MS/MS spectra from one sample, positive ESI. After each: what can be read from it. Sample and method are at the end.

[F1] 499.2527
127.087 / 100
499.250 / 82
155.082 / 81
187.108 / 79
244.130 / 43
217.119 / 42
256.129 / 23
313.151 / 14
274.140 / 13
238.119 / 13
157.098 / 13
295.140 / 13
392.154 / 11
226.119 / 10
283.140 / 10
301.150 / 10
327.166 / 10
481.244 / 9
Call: Ion C21H35N6O8+, likely [M+H]+ of C21H34N6O8; structure open. Likely class: Polypeptides. A better scan would help confirm this. (p = 0.88). Observed at 0.5 min.
Fragment ions: 499.250 precursor; 327.166 C14H23N4O5+; 313.151 C13H21N4O5+; 301.150 C12H21N4O5+; 274.140 C11H20N3O5+; 256.129 C11H18N3O4+; 244.130 C10H18N3O4+; 238.119 C11H16N3O3+; 226.119 C10H16N3O3+; 187.108 C8H15N2O3+; 157.098 C7H13N2O2+; 155.082 C7H11N2O2+; 127.087 C6H11N2O+

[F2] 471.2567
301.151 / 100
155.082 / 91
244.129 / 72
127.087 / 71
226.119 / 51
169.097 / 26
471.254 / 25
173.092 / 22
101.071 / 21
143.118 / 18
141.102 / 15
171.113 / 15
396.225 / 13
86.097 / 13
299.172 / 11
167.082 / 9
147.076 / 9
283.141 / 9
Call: Ion C20H35N6O7+, likely [M+H]+ of C20H34N6O7; structure open. Likely class: Polypeptides. A better scan would help confirm this. (p = 0.85). Observed at 0.6 min.
Fragment ions: 471.254 precursor; 396.225 C18H30N5O5+ (C2H5NO2 lost); 301.151 C12H21N4O5+; 299.172 C13H23N4O4+; 283.141 C12H19N4O4+; 244.129 C10H18N3O4+; 226.119 C10H16N3O3+; 173.092 C7H13N2O3+; 171.113 C8H15N2O2+; 169.097 C8H13N2O2+; 167.082 C8H11N2O2+; 155.082 C7H11N2O2+; 147.076 C5H11N2O3+; 143.118 C7H15N2O+; 141.102 C7H13N2O+; 127.087 C6H11N2O+; 101.071 C4H9N2O+; 86.097 C5H12N+

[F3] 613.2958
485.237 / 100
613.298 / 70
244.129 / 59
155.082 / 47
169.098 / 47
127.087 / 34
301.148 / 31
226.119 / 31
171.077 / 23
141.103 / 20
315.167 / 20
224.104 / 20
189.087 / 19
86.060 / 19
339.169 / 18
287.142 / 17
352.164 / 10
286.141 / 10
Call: Low-mass fragments fit 155.082 C7H11N2O2+, 141.103 C7H13N2O+, 127.087 C6H11N2O+, 86.060 C4H8NO+. Observed at 0.6 min.

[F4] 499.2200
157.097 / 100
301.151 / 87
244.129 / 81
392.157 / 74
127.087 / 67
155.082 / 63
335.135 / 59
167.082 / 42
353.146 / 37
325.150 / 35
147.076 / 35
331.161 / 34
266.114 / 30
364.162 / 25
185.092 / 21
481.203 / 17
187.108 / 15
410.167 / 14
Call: Low-mass fragments fit 157.097 C7H13N2O2+, 147.076 C5H11N2O3+, 127.087 C6H11N2O+. Observed at 0.7 min.

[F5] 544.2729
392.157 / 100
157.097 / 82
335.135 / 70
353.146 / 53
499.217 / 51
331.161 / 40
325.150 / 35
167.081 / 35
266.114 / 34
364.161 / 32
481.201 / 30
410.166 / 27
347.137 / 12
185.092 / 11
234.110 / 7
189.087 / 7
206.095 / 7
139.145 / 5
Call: Precursor loses C2H7N to 499.217. Low-mass fragments fit 157.097 C7H13N2O2+. Observed at 0.7 min.

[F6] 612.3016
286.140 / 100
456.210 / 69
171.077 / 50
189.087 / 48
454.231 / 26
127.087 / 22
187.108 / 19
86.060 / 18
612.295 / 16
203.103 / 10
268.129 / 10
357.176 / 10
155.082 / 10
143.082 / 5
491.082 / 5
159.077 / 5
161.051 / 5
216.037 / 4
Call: Tentative composition C26H42N7O10+. A better scan would help confirm this. (p = 0.64). Observed at 0.7 min.
Fragment ions: 612.295 precursor; 456.210 C19H30N5O8+; 454.231 C20H32N5O7+; 286.140 C12H20N3O5+; 268.129 C12H18N3O4+; 216.037 C5H6N5O5+; 189.087 C7H13N2O4+; 187.108 C8H15N2O3+; 171.077 C7H11N2O3+; 159.077 C6H11N2O3+; 155.082 C7H11N2O2+; 143.082 C6H11N2O2+; 127.087 C6H11N2O+; 86.060 C4H8NO+

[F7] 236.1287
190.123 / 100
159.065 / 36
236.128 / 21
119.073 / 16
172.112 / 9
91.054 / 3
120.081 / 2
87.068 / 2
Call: Ion C13H18NO3+, likely [M+H]+ of C13H17NO3; structure open. (p = 0.90). Observed at 1.1 min.
Fragment ions: 236.128 precursor; 190.123 C12H16NO+ (CH2O2 lost); 172.112 C12H14N+ (CH2O2 + H2O lost); 119.073 C8H9N+•
Candidates for C13H17NO3 [M+H]+, with the chance of each: CCc1ccccc1OC(=O)C1CC(O)CN1, p=11%; not listed, p=89%

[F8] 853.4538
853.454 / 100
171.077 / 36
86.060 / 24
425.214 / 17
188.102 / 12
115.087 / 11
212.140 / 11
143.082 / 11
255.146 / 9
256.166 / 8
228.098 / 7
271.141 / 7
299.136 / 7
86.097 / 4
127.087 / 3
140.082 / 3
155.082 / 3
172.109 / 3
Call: Tentative composition C36H61N12O12+. (p = 0.63). Observed at 1.6 min.
Fragment ions: 853.454 precursor; 256.166 C12H22N3O3+; 212.140 C10H18N3O2+; 171.077 C7H11N2O3+; 155.082 C7H11N2O2+; 143.082 C6H11N2O2+; 140.082 C6H10N3O+; 127.087 C6H11N2O+; 115.087 C5H11N2O+; 86.097 C5H12N+; 86.060 C4H8NO+

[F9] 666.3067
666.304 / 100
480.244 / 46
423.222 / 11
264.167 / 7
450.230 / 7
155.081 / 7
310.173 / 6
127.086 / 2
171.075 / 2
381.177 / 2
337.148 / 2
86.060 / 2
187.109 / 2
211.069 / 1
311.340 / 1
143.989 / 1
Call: Ion C27H45N7NaO11+, likely [M+Na]+ of C27H45N7O11; structure open. Another ion of the same compound would help confirm this. (p = 0.87). Observed at 1.9 min.
Fragment ions: 666.304 precursor; 155.081 C7H11N2O2+; 127.086 C6H11N2O+

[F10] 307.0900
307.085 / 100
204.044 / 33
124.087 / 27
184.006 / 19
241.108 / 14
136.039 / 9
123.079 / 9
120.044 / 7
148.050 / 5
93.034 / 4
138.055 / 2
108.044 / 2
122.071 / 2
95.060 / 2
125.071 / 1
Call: Low-mass fragments fit 124.087 C6H10N3+, 122.071 C6H8N3+, 95.060 C5H7N2+, 93.034 C6H5O+. Observed at 2.0 min.

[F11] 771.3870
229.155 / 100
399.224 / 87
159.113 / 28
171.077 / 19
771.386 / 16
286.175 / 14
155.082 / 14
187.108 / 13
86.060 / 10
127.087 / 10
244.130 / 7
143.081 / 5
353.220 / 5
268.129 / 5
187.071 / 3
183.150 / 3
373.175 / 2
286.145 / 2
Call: Tentative composition C33H55N8O13+. (p = 0.54). Observed at 2.1 min.
Fragment ions: 771.386 precursor; 286.175 C13H24N3O4+; 268.129 C12H18N3O4+; 229.155 C11H21N2O3+; 187.108 C8H15N2O3+; 171.077 C7H11N2O3+; 159.113 C7H15N2O2+; 155.082 C7H11N2O2+; 143.081 C6H11N2O2+; 127.087 C6H11N2O+; 86.060 C4H8NO+

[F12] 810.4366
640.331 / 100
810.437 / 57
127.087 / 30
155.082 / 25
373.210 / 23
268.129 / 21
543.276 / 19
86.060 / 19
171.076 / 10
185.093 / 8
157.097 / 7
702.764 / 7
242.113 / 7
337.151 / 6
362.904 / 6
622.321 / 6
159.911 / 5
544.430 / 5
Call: Low-mass fragments fit 171.076 C7H11N2O3+, 155.082 C7H11N2O2+, 86.060 C4H8NO+. Observed at 2.3 min.

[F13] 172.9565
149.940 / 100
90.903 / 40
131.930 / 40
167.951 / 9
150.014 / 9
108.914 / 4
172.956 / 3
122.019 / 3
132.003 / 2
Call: Reads as inorganic or metal-containing ion. (p = 0.80). Observed at 4.8 min.

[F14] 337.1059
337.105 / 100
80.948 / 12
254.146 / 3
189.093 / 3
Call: Tentative composition C18H18NaO5+. Another ion of the same compound would help confirm this. Observed at 5.0 min.

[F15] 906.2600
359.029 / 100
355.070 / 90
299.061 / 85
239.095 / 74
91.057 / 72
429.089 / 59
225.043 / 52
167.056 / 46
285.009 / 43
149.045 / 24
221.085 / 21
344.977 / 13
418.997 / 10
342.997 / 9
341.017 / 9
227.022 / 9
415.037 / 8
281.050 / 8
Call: Reads as siloxane background ion. (p = 0.95). Observed at 6.0 min.

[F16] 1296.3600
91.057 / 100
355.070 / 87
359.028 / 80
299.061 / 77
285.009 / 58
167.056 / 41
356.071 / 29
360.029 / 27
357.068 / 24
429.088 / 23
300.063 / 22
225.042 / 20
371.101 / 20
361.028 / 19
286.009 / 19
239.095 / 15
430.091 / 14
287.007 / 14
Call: Reads as siloxane background ion. (p = 0.95). Observed at 6.4 min.

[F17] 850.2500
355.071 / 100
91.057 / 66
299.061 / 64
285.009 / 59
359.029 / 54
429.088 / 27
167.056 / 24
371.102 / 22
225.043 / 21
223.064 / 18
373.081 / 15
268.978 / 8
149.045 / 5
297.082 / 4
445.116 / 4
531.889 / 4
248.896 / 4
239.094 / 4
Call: Reads as siloxane background ion. (p = 0.95). Observed at 6.6 min.

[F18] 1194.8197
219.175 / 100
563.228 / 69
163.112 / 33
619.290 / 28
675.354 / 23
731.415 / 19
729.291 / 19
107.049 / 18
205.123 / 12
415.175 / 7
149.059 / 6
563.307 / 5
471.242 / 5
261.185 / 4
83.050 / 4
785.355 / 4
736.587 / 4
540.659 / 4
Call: [M+NH4]+ of C73H108O12, probably Antioxidant 1010, CC(C)(C)c1cc(CCC(=O)OCC(COC(=O)CCc2cc(C(C)(C)C)c(O)c(C(C)(C)C)c2)(COC(=O)CCc2cc(C(C)(C)C)c(O)c(C(C)(C)C)c2)COC(=O)CCc2cc(C(C)(C)C)c(O)c(C(C)(C)C)c2)cc(C(C)(C)C)c1O. (p = 0.85). Observed at 6.7 min.
Fragment ions: 731.415 C44H59O9+; 729.291 C41H45O12+; 675.354 C40H51O9+; 471.242 C20H39O12+; 415.175 C23H27O7+; 261.185 C17H25O2+ (piece *C(=O)CCc1cc(C(C)(C)C)c(O)c(C(C)(C)C)c1); 219.175 C15H23O+ (piece *Cc1cc(C(C)(C)C)c(O)c(C(C)(C)C)c1); 205.123 C13H17O2+; 163.112 C11H15O+; 149.059 C9H9O2+; 107.049 C7H7O+ hydroxybenzyl; 83.050 C5H7O+
Candidates for C73H108O12 [M+NH4]+, with the chance of each: Antioxidant 1010, CC(C)(C)c1cc(CCC(=O)OCC(COC(=O)CCc2cc(C(C)(C)C)c(O)c(C(C)(C)C)c2)(COC(=O)CCc2cc(C(C)(C)C)c(O)c(C(C)(C)C)c2)COC(=O)CCc2cc(C(C)(C)C)c(O)c(C(C)(C)C)c2)cc(C(C)(C)C)c1O, p=85%; not listed, p=15%

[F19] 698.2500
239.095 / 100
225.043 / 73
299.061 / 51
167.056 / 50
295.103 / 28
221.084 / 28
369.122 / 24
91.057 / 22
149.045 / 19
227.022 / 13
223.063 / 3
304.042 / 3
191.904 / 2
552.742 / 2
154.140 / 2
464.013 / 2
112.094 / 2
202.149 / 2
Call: Reads as siloxane background ion. (p = 0.95). Observed at 6.8 min.

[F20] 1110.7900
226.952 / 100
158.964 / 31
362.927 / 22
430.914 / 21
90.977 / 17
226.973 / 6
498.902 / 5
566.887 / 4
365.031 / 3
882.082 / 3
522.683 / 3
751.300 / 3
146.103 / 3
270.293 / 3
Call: Probably not a sample metabolite as such: salt cluster ion, C16H12O28F6Na15+. (p = 0.89). Observed at 7.7 min.

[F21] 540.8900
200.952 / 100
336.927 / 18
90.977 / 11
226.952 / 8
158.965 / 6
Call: Reads as inorganic or metal-containing ion. (p = 0.80). Observed at 7.7 min.

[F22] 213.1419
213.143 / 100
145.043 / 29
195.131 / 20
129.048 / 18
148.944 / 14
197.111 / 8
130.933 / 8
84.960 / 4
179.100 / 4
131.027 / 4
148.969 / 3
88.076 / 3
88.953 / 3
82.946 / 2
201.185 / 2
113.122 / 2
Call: Precursor loses H2O to 195.131. Observed at 7.7 min.

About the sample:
Organism or sample type: Bacillus amyloliquefaciens
MS platform: Q Exactive
This injection: strain: FZB42; genotype: wild type; time: 24 h; medium: King's B agar; treatment: monoculture
Dataset: PCL1606-amyloliquefaciens defin
